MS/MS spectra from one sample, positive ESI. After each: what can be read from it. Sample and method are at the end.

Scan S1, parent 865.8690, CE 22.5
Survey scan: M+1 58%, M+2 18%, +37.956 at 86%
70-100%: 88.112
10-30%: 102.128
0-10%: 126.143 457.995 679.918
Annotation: By mass alone: 102.128 C6H16N+, 88.112 C5H14N+. No formula scored well. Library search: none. Retention time: 13.5 min.

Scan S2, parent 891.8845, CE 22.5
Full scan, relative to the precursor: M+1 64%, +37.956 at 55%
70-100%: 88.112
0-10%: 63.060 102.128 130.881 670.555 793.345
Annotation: By mass alone: 102.128 C6H16N+, 88.112 C5H14N+. No formula scored well. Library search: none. Retention time: 13.5 min.

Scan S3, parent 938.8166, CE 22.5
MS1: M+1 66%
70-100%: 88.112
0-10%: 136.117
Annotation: Ion formula probably C60H108NO6+. Confidence 0.84. Retention time: 13.5 min.

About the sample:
Organism or sample type: Homo sapiens
Instrument: Thermo Q Exactive Orbitrap
Study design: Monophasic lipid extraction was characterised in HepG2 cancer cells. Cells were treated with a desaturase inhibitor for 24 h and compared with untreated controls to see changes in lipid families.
This injection: method: Reversed phase; Acquity CSH C18 (100 x 2.1mm, 1.7um); time: 24 h; treatment: desaturase inhibitor; material: HepG2 cells; strain: HepG2
Title: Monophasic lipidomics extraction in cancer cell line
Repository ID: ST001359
